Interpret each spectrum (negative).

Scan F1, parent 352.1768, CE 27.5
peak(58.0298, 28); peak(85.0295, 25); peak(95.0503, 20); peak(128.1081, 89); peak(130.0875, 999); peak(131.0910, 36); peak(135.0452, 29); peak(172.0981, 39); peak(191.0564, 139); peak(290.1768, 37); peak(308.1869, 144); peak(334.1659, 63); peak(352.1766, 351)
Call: [M-H]- of C18H27NO6; a weak lead is CCC(C)C(NC(=O)CC1CCC(=O)C1CC=CCC(=O)O)C(=O)O or something close to it. Estimated probability 0.51.
Ranked candidates for C18H27NO6 [M-H]-: CCC(C)C(NC(=O)CC1CCC(=O)C1CC=CCC(=O)O)C(=O)O: 37%; not listed: 63%
Annotated peaks: 128.1081 = C7H14NO-; 130.0875 = C6H12NO2-; 191.0564 = C7H11O6-; 308.1869 = C17H26NO4- (CO2 lost); 334.1659 = C18H24NO5- (H2O lost); 352.1766 = C18H26NO6- precursor

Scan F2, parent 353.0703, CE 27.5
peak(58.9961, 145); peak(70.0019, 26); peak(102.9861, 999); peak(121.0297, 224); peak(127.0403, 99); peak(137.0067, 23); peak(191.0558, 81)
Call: Best ion formula, uncertain: C16H17O7S-. Estimated probability 0.54.
Annotated peaks: 58.9961 = C2H3S-; 102.9861 = C3H3O2S-; 121.0297 = C7H5O2-; 127.0403 = C6H7O3-; 191.0558 = C7H11O6-

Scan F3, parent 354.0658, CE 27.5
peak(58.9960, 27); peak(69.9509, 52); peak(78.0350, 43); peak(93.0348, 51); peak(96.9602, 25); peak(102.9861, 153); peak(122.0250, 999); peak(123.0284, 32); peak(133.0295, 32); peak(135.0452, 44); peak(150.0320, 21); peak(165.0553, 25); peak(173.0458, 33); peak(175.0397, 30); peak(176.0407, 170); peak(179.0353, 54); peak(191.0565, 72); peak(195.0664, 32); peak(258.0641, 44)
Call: By mass alone: 93.0348 C6H5O-. Ranked ion formulas (unconfirmed): C15H16NO7S- (70% of fragment height).

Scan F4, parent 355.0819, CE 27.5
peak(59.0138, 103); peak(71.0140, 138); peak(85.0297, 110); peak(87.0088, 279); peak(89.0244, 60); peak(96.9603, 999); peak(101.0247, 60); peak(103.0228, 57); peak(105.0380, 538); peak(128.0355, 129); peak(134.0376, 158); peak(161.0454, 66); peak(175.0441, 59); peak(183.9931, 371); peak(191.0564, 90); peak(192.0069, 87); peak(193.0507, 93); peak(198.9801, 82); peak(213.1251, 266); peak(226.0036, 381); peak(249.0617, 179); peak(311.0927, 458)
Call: Neutral losses: CO2 to 311.0927. Ranked ion formulas (unconfirmed): C11H19N2O9S- (100% of fragment height). The first would be C11H20N2O9S as [M-H]-. Under C11H19N2O9S-: fragment formulas: 311.0927 C10H19N2O7S-, 249.0617 C9H13O8-, 226.0036 C5H8NO7S-, 213.1251 C10H17N2O3-, 193.0507 C10H9O4-, 191.0564 C7H11O6-, 183.9931 C3H6NO6S-, 175.0441 C7H11O3S-, 161.0454 C6H9O5-, 128.0355 C5H6NO3-, 105.0380 C4H9OS-, 103.0228 C4H7OS-, 101.0247 C4H5O3-, 96.9603 HO4S-, 89.0244 C3H5O3-, 87.0088 C3H3O3-, 85.0297 C4H5O2-, 71.0140 C3H3O2-, 59.0138 C2H3O2-.

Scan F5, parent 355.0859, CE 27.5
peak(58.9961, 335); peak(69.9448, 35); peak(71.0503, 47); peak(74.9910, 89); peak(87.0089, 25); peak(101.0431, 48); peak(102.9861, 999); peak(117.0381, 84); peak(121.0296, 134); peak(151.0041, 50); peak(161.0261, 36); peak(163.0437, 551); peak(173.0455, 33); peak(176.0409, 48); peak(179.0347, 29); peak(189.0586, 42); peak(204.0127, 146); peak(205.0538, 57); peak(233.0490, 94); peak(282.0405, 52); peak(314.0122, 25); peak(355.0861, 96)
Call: Ranked ion formulas (unconfirmed): C16H19O7S- (69% of fragment height). The first would be C16H20O7S as [M-H]-. Under C16H19O7S-: main product ions: 233.0490 C9H13O5S-, 205.0538 C8H13O4S-, 189.0586 C8H13O3S-, 163.0437 C6H11O3S-, 121.0296 C7H5O2-, 117.0381 C5H9OS-, 102.9861 C3H3O2S-, 101.0431 C5H9S-, 74.9910 C2H3OS-, 71.0503 C4H7O-, 58.9961 C2H3S-.

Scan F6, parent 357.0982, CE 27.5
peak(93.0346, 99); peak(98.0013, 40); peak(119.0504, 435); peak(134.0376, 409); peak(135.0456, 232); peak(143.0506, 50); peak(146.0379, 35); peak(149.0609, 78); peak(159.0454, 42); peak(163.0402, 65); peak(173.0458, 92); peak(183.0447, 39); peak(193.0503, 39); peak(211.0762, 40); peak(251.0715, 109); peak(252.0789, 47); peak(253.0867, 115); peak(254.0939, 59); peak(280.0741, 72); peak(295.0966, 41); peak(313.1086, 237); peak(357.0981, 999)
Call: [M-H]- of C19H18O7; a weak lead is COc1cc(C2C(C(=O)O)C(c3ccc(O)cc3)C2C(=O)O)ccc1O or something close to it. Estimated probability 0.51.
Ranked candidates for C19H18O7 [M-H]-: COc1cc(C2C(C(=O)O)C(c3ccc(O)cc3)C2C(=O)O)ccc1O: 28%; COc1cc(C2C(C(=O)O)C(C(=O)O)C2c2ccc(O)cc2)ccc1O: 10%; not listed: 62%
Annotated peaks: 93.0346 = C6H5O-; 119.0504 = C8H7O-; 134.0376 = C8H6O2-•; 135.0456 = C8H7O2-; 143.0506 = C10H7O-; 149.0609 = C9H9O2-; 159.0454 = C10H7O2-; 163.0402 = C9H7O3-; 173.0458 = C7H9O5-; 183.0447 = C12H7O2-; 193.0503 = C10H9O4-; 211.0762 = C14H11O2-; 251.0715 = C16H11O3-; 252.0789 = C16H12O3-•; 253.0867 = C16H13O3-; 280.0741 = C17H12O4-•; 313.1086 = C18H17O5- (CO2 lost); 357.0981 = C19H17O7- precursor

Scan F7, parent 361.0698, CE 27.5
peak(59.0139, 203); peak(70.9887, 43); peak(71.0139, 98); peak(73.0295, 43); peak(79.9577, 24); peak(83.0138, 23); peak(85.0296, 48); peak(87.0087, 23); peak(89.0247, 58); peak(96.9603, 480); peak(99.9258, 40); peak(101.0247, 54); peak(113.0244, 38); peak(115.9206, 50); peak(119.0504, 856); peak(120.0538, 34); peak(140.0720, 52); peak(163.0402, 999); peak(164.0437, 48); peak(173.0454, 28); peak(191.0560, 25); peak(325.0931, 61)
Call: [M+Cl]- of C15H18O8; a weak lead is O=C(O)C=Cc1ccccc1OC1OC(CO)C(O)C(O)C1O or something close to it. Estimated probability 0.65.
Ranked candidates for C15H18O8 [M+Cl]-: O=C(O)C=Cc1ccccc1OC1OC(CO)C(O)C(O)C1O: 65%; O=C(O)C=Cc1ccc(OC2OC(CO)C(O)C(O)C2O)cc1: 8%; O=C(C=Cc1ccccc1O)OC1OC(CO)C(O)C(O)C1O: 6%; Coumaroyl Hexoside, O=C(C=Cc1ccc(O)cc1)OC1OC(CO)C(O)C(O)C1O: 3%; not listed: 18%
Annotated peaks: 59.0139 = C2H3O2-; 71.0139 = C3H3O2-; 73.0295 = C3H5O2-; 85.0296 = C4H5O2-; 89.0247 = C3H5O3-; 101.0247 = C4H5O3-; 119.0504 = C8H7O-; 163.0402 = C9H7O3-; 325.0931 = C15H17O8- (HCl lost)

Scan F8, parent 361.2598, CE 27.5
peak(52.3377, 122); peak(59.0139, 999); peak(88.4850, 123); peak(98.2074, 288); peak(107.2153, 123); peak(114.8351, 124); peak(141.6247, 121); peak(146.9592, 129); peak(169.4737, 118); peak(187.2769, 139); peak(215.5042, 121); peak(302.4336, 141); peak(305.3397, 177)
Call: The ion is C19H37O6-. Much of the strong signal is not assigned to this ion.

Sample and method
Species named by the depositors: Juncus setchuensis
MS platform: Q Exactive
Project: Reference metabolome of Juncus setchuensis, several tissues, redundant spectra removed
